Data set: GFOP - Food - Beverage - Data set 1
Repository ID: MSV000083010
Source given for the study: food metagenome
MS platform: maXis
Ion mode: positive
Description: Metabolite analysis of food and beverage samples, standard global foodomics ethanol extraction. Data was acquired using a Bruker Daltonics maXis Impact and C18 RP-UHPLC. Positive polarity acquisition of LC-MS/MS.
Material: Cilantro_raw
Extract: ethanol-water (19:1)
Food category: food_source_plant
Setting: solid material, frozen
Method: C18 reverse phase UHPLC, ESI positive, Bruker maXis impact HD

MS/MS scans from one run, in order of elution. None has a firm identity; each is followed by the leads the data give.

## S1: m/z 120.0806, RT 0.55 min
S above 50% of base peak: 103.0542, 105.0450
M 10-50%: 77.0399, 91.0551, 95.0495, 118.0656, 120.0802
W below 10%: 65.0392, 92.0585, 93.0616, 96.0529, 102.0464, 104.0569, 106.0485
Composition C8H10N+; not identified further. Possibly formed in the source.

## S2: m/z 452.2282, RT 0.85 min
S above 50% of base peak: 452.2289 [C23H34NO8+ precursor]
M 10-50%: 434.2163 [C23H32NO7+ (loss of H2O)]
W below 10%: 82.0666, 84.0815 [C5H10N+], 100.0770, 107.0498 [C7H7O+], 124.1134, 203.1062 [C13H15O2+], 246.1509, 272.1657, 290.1747 [C17H24NO3+], 435.2182
Ion formula probably C23H34NO8+. Estimated probability 0.66.

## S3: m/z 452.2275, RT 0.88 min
S above 50% of base peak: 452.2285 [C23H34NO8+ precursor]
M 10-50%: 100.0761 [C5H10NO+], 434.2171 [C23H32NO7+ (loss of H2O)]
W below 10%: 82.0653 [C5H8N+], 84.0814 [C5H10N+], 107.0504, 203.1039, 272.1615, 290.1752 [C17H24NO3+], 435.2213
Ion formula probably C23H34NO8+. Estimated probability 0.66.

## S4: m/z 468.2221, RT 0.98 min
S above 50% of base peak: 468.2220 [C23H34NO9+ precursor]
M 10-50%: 188.0697 [C11H10NO2+], 306.1700 [C17H24NO4+], 450.2121 [C23H32NO8+ (loss of H2O)]
W below 10%: 82.0645 [C5H8N+], 84.0819, 100.0756 [C5H10NO+], 123.0446 [C7H7O2+], 205.0980, 261.0553, 262.1464, 288.1590 [C17H22NO3+], 289.1605, 306.1268, 307.1704, 451.2144, 452.2282
Ion formula probably C23H34NO9+. Estimated probability 0.71.

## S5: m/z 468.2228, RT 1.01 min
S above 50% of base peak: 468.2229 [C23H34NO9+ precursor]
M 10-50%: 188.0701 [C11H10NO2+], 288.1597 [C17H22NO3+], 306.1713, 450.2093 [C23H32NO8+ (loss of H2O)], 451.2166 [C23H33NO8+•]
W below 10%: 82.0665, 100.0759 [C5H10NO+], 123.0444 [C7H7O2+], 189.0708
Ion formula probably C23H34NO9+. Estimated probability 0.71.

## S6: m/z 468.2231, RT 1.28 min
S above 50% of base peak: 262.1436 [C15H20NO3+], 468.2238 [C23H34NO9+ precursor]
M 10-50%: 123.0424, 263.1458, 306.1678 [C17H24NO4+]
W below 10%: 85.0290 [C4H5O2+], 100.0766, 122.0973, 127.0396 [C6H7O3+], 142.0854 [C7H12NO2+], 215.1050 [C14H15O2+], 233.1189 [C17H15N+•], 244.1321 [C15H18NO2+], 288.1600 [C17H22NO3+], 305.1586, 307.1708, 424.1978 [C21H30NO8+ (loss of C2H4O)], 450.2112 [C23H32NO8+ (loss of H2O)]
Likely formula C23H33NO9 ([M+H]+, ion C23H34NO9+). Estimated probability 0.76.

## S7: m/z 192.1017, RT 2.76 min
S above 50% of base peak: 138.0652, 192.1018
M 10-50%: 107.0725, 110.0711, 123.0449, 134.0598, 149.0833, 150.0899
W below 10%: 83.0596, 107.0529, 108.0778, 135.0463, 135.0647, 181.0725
Ion formula probably C11H14NO2+. A better scan would help confirm this.

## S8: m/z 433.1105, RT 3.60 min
S above 50% of base peak: 433.1097 [C19H22NaO10+ precursor]
M 10-50%: 271.0579 [C13H12NaO5+]
W below 10%: 203.0675 [C10H12NaO3+], 231.0584, 244.0188
Ion formula probably C19H22NaO10+. Estimated probability 0.53.
Candidates for C19H22O10 [M+Na]+, with the chance of each: 30% Cc1c(CCC(=O)O)c(=O)oc2cc(OC3OC(CO)C(O)C(O)C3O)ccc12; 70% not listed

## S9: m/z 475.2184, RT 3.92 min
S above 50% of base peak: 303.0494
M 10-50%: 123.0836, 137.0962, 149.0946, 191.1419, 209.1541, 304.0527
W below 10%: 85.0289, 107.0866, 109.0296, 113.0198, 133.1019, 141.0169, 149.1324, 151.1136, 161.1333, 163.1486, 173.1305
Composition C22H35O11+; not identified further. A better scan would help confirm this. Some main peaks are unassigned, so the spectrum may be mixed.

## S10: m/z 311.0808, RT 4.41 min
S above 50% of base peak: 156.0762 [C6H10N3O2+ (*Nc1cc(OC)nc(OC)n1)]
M 10-50%: 92.0499 [C6H6N+ (*c1ccc(N)cc1)], 108.0442 [C6H6NO+], 154.0611 [C6H8N3O2+ (*Nc1cc(OC)nc(OC)n1)], 156.0114 [C6H6NO2S+ (*S(=O)(=O)c1ccc(N)cc1)], 245.1032 [C12H13N4O2+ (loss of H2O2S)], 311.0796 [C12H15N4O4S+ precursor]
W below 10%: 110.0607, 120.0549, 125.0577, 127.0491 [C5H7N2O2+], 141.0521, 155.0679, 157.0133, 157.0790, 173.0580, 218.0224 [C6H8N3O4S+ (*S(=O)(=O)Nc1cc(OC)nc(OC)n1)], 230.0796
[M+H]+ of C12H14N4O4S, probably Sulfadimethoxine, COc1cc(NS(=O)(=O)c2ccc(N)cc2)nc(OC)n1. Estimated probability 0.79.
Candidates for C12H14N4O4S [M+H]+, with the chance of each: 79% Sulfadimethoxine, COc1cc(NS(=O)(=O)c2ccc(N)cc2)nc(OC)n1; 9% sulphamoprine, COc1cc(OC)nc(NS(=O)(=O)c2ccc(N)cc2)n1; 5% Sulfadoxine, COc1ncnc(NS(=O)(=O)c2ccc(N)cc2)c1OC; 7% not listed

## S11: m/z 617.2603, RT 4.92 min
S above 50% of base peak: 287.1389 [C16H19N2O3+], 540.0054
M 10-50%: 140.0701 [C7H10NO2+], 148.0748 [C9H10NO+], 285.1205 [C13H19NO6+•], 288.1424, 393.9671, 413.9770, 432.1926, 433.1982, 455.9880, 458.1683 [C26H24N3O5+], 459.1786 [C28H27O6+], 475.9930, 477.9880, 558.0151, 573.2708 [C32H37N4O6+ (loss of CO2)], 599.2496 [C33H35N4O7+ (loss of H2O)]
Likely formula C33H36N4O8 ([M+H]+, ion C33H37N4O8+). Likely class: Tetrapyrroles and derivatives. Estimated probability 0.88.

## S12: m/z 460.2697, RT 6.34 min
S above 50% of base peak: 119.0849 [C9H11+]
M 10-50%: 120.0906, 135.0792
W below 10%: 107.0856 [C8H11+], 117.0671, 136.0872, 139.0443
Ion formula probably C26H38NO6+. A better scan would help confirm this. Estimated probability 0.77.

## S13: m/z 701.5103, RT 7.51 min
S above 50% of base peak: 575.5027 [C37H67O4+]
M 10-50%: 261.2194 [C18H29O+], 313.2742 [C19H37O3+], 573.4904, 576.5042
W below 10%: 123.1183, 163.1483 [C12H19+], 183.0410 [C5H12O5P+], 184.0788, 239.2373 [C16H31O+], 263.2356 [C18H31O+], 314.2784, 337.2738 [C21H37O3+], 574.4905, 577.5117, 601.5157 [C39H69O4+ (loss of H5O4P)]
Likely formula C39H73O8P ([M+H]+, ion C39H74O8P+). Estimated probability 0.97.
Candidates for C39H73O8P [M+H]+, with the chance of each: 30% 1-palmitoyl-2-linoleoyl-glycero-3-phosphoethanol, CCCCCC=CCC=CCCCCCCCC(=O)OC(COC(=O)CCCCCCCCCCCCCCC)COP(=O)(O)OCC; 13% CCCCCC=CCC=CCCCCCCCC(=O)OCC(COP(=O)(O)OCC)OC(=O)CCCCCCCCCCCCCCC; 3% CCCCCC=CCC=CCCCCCCCC(=O)OC(COC(=O)C(C)CCCCCCCCCCCCC)COP(=O)(O)OCC; 54% not listed

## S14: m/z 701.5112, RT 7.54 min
S above 50% of base peak: 575.5024 [C37H67O4+]
M 10-50%: 183.0414 [C5H12O5P+], 184.0734 [C9H12O4+•], 239.2342, 263.2370 [C18H31O+], 573.4860 [C37H65O4+], 576.5073
W below 10%: 133.1055, 135.1125, 201.0551 [C12H9O3+], 264.2384, 313.2731 [C19H37O3+], 335.2642, 337.2732 [C21H37O3+], 574.4866, 577.5131, 601.5211 [C39H69O4+ (loss of H5O4P)]
Likely formula C39H73O8P ([M+H]+, ion C39H74O8P+). Estimated probability 0.97.
Candidates for C39H73O8P [M+H]+, with the chance of each: 30% 1-palmitoyl-2-linoleoyl-glycero-3-phosphoethanol, CCCCCC=CCC=CCCCCCCCC(=O)OC(COC(=O)CCCCCCCCCCCCCCC)COP(=O)(O)OCC; 13% CCCCCC=CCC=CCCCCCCCC(=O)OCC(COP(=O)(O)OCC)OC(=O)CCCCCCCCCCCCCCC; 3% CCCCCC=CCC=CCCCCCCCC(=O)OC(COC(=O)C(C)CCCCCCCCCCCCC)COP(=O)(O)OCC; 54% not listed

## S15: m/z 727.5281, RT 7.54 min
S above 50% of base peak: 601.5176 [C39H69O4+]
M 10-50%: 339.2904 [C21H39O3+], 599.5071, 600.5073 [C39H68O4+•], 602.5237, 603.5226
W below 10%: 93.0691 [C7H9+], 95.0862 [C7H11+], 123.1162 [C9H15+], 183.0421 [C5H12O5P+], 201.0519 [C5H14O6P+], 247.2458, 263.2365 [C18H31O+], 265.2585, 598.4852, 601.4252 [C33H62O7P+], 724.5047
Likely formula C41H75O8P ([M+H]+, ion C41H76O8P+). Estimated probability 0.90.
Candidates for C41H75O8P [M+H]+, with the chance of each: 30% CCCCCC=CCC=CCCCCCCCC(=O)OC(COC(=O)CCCCCCCC=CCCCCCCCC)COP(=O)(O)OCC; 4% CCCCCC=CCC=CCCCCCCCCCC(=O)OC(COC(=O)CCCCCCCC=CCCCCCC)COP(=O)(O)OCC; 66% not listed

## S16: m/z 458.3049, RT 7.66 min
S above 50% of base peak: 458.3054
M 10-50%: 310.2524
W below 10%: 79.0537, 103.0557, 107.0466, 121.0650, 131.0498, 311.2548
By mass alone: 121.0650 C8H9O+, 79.0537 C6H7+. Formula: undetermined. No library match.

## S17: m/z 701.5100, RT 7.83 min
S above 50% of base peak: 575.5032 [C37H67O4+]
M 10-50%: 573.4865 [C37H65O4+], 576.5076
W below 10%: 95.0844 [C7H11+], 109.1009 [C8H13+], 123.1176, 137.1311, 155.0094 [C3H8O5P+], 183.0409 [C5H12O5P+], 184.0729, 239.2379 [C16H31O+], 263.2353 [C18H31O+], 264.2376, 313.2754, 337.2715 [C21H37O3+], 574.4960, 577.5031, 601.5248
Likely formula C39H73O8P ([M+H]+, ion C39H74O8P+). Estimated probability 0.98.
Candidates for C39H73O8P [M+H]+, with the chance of each: 30% 1-palmitoyl-2-linoleoyl-glycero-3-phosphoethanol, CCCCCC=CCC=CCCCCCCCC(=O)OC(COC(=O)CCCCCCCCCCCCCCC)COP(=O)(O)OCC; 13% CCCCCC=CCC=CCCCCCCCC(=O)OCC(COP(=O)(O)OCC)OC(=O)CCCCCCCCCCCCCCC; 3% CCCCCC=CCC=CCCCCCCCC(=O)OC(COC(=O)C(C)CCCCCCCCCCCCC)COP(=O)(O)OCC; 54% not listed

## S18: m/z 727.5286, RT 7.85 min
S above 50% of base peak: 601.5168 [C39H69O4+]
M 10-50%: 148.9960, 265.2530 [C18H33O+], 599.5029 [C39H67O4+], 600.5051, 602.5192
W below 10%: 109.0999, 149.1300, 183.0384, 245.2243, 263.2375 [C18H31O+], 337.2729 [C21H37O3+], 338.2777, 339.2874 [C21H39O3+], 340.2921, 598.4898, 603.5240, 724.4870
Likely formula C41H75O8P ([M+H]+, ion C41H76O8P+). Estimated probability 0.93.
Candidates for C41H75O8P [M+H]+, with the chance of each: 30% CCCCCC=CCC=CCCCCCCCC(=O)OC(COC(=O)CCCCCCCC=CCCCCCCCC)COP(=O)(O)OCC; 4% CCCCCC=CCC=CCCCCCCCCCC(=O)OC(COC(=O)CCCCCCCC=CCCCCCC)COP(=O)(O)OCC; 66% not listed

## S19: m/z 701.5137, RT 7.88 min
S above 50% of base peak: 575.5030 [C37H67O4+]
M 10-50%: 183.0404 [C5H12O5P+], 184.0718 [C9H12O4+•], 313.2729 [C19H37O3+], 573.4869 [C37H65O4+], 576.5070
W below 10%: 85.1017, 95.0849, 109.1008, 123.1185, 135.1135, 239.2385, 263.2389, 337.2703, 574.4891, 577.5037, 600.5081, 601.5182 [C39H69O4+ (loss of H5O4P)]
Likely formula C39H73O8P ([M+H]+, ion C39H74O8P+). Likely class: Glycerophospholipids. Estimated probability 0.97.
Candidates for C39H73O8P [M+H]+, with the chance of each: 30% 1-palmitoyl-2-linoleoyl-glycero-3-phosphoethanol, CCCCCC=CCC=CCCCCCCCC(=O)OC(COC(=O)CCCCCCCCCCCCCCC)COP(=O)(O)OCC; 13% CCCCCC=CCC=CCCCCCCCC(=O)OCC(COP(=O)(O)OCC)OC(=O)CCCCCCCCCCCCCCC; 3% CCCCCC=CCC=CCCCCCCCC(=O)OC(COC(=O)C(C)CCCCCCCCCCCCC)COP(=O)(O)OCC; 54% not listed

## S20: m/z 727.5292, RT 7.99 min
S above 50% of base peak: 601.5212 [C39H69O4+]
M 10-50%: 599.5059, 602.5217, 603.5284
W below 10%: 95.0869, 123.1172 [C9H15+], 135.1170 [C10H15+], 148.9959, 155.0108 [C3H8O5P+], 183.0414 [C5H12O5P+], 263.2359 [C18H31O+], 265.2491, 337.2780, 339.2916, 576.5094, 598.4889, 600.5133, 724.4972
Likely formula C41H75O8P ([M+H]+, ion C41H76O8P+). Estimated probability 0.92.
Candidates for C41H75O8P [M+H]+, with the chance of each: 30% CCCCCC=CCC=CCCCCCCCC(=O)OC(COC(=O)CCCCCCCC=CCCCCCCCC)COP(=O)(O)OCC; 4% CCCCCC=CCC=CCCCCCCCCCC(=O)OC(COC(=O)CCCCCCCC=CCCCCCC)COP(=O)(O)OCC; 66% not listed

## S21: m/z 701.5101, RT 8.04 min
S above 50% of base peak: 575.5031 [C37H67O4+]
M 10-50%: 313.2739 [C19H37O3+], 573.4894 [C37H65O4+], 576.5044
W below 10%: 81.0702 [C6H9+], 95.0850 [C7H11+], 109.1005 [C8H13+], 137.1326 [C10H17+], 149.1349, 155.0089, 161.1316, 183.0405 [C5H12O5P+], 239.2351 [C16H31O+], 263.2363 [C18H31O+], 337.2721 [C21H37O3+], 574.4899, 577.5164 [C37H69O4+], 601.5153 [C39H69O4+ (loss of H5O4P)]
Likely formula C39H73O8P ([M+H]+, ion C39H74O8P+). Estimated probability 0.99.
Candidates for C39H73O8P [M+H]+, with the chance of each: 30% 1-palmitoyl-2-linoleoyl-glycero-3-phosphoethanol, CCCCCC=CCC=CCCCCCCCC(=O)OC(COC(=O)CCCCCCCCCCCCCCC)COP(=O)(O)OCC; 13% CCCCCC=CCC=CCCCCCCCC(=O)OCC(COP(=O)(O)OCC)OC(=O)CCCCCCCCCCCCCCC; 3% CCCCCC=CCC=CCCCCCCCC(=O)OC(COC(=O)C(C)CCCCCCCCCCCCC)COP(=O)(O)OCC; 54% not listed

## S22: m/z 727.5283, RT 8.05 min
S above 50% of base peak: 601.5161 [C39H69O4+], 602.5242 [C39H70O4+•]
M 10-50%: 148.9966, 599.5005 [C39H67O4+], 600.5085 [C39H68O4+•], 603.5211
W below 10%: 95.0849 [C7H11+], 107.0855 [C8H11+], 109.1004 [C8H13+], 183.0387, 261.2155, 263.2357 [C18H31O+], 264.2449, 265.2520 [C18H33O+], 337.2712 [C21H37O3+], 339.2901 [C21H39O3+], 598.4865, 724.4983
Likely formula C41H75O8P ([M+H]+, ion C41H76O8P+). Estimated probability 0.92.
Candidates for C41H75O8P [M+H]+, with the chance of each: 30% CCCCCC=CCC=CCCCCCCCC(=O)OC(COC(=O)CCCCCCCC=CCCCCCCCC)COP(=O)(O)OCC; 4% CCCCCC=CCC=CCCCCCCCCCC(=O)OC(COC(=O)CCCCCCCC=CCCCCCC)COP(=O)(O)OCC; 66% not listed

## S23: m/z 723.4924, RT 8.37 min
S above 50% of base peak: 601.5199
M 10-50%: 148.9969 [C2H7NaO4P+], 575.5052 [C37H67O4+], 597.4858, 598.4916, 599.5000 [C37H68NaO4+], 602.5215, 723.4937 [C39H73NaO8P+ precursor]
W below 10%: 95.0876, 109.0988, 183.0414, 263.2388, 265.2540, 337.2753, 339.2856 [C19H40NaO3+], 595.4792 [C34H69NaO4P+], 600.5084, 721.4775
Ion formula probably C39H73NaO8P+. Estimated probability 0.84.

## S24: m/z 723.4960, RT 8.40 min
S above 50% of base peak: 148.9966 [C2H7NaO4P+], 597.4850, 601.5200
M 10-50%: 121.0992, 263.2375 [C18H31O+], 265.2495 [C16H34NaO+], 337.2740 [C21H37O3+], 339.2918, 575.4960, 595.4709, 598.4888, 599.5002 [C37H68NaO4+], 600.5035, 602.5236, 721.4836, 723.4967 [C39H73NaO8P+ precursor]
W below 10%: 167.0074 [C2H9NaO5P+], 183.0417
Ion formula probably C39H73NaO8P+. A better scan would help confirm this. Estimated probability 0.80.

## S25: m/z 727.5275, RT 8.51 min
S above 50% of base peak: 601.5194 [C39H69O4+]
M 10-50%: 598.4880, 599.5009 [C39H67O4+], 602.5234, 603.5303 [C39H71O4+], 724.4961
W below 10%: 95.0850, 109.1024, 121.1002, 148.9972, 149.1302, 183.0409 [C5H12O5P+], 263.2370 [C18H31O+], 265.2512 [C18H33O+], 337.2728 [C21H37O3+], 339.2892 [C21H39O3+], 576.5093, 600.5057
Likely formula C41H75O8P ([M+H]+, ion C41H76O8P+). Estimated probability 0.93.
Candidates for C41H75O8P [M+H]+, with the chance of each: 30% CCCCCC=CCC=CCCCCCCCC(=O)OC(COC(=O)CCCCCCCC=CCCCCCCCC)COP(=O)(O)OCC; 4% CCCCCC=CCC=CCCCCCCCCCC(=O)OC(COC(=O)CCCCCCCC=CCCCCCC)COP(=O)(O)OCC; 66% not listed
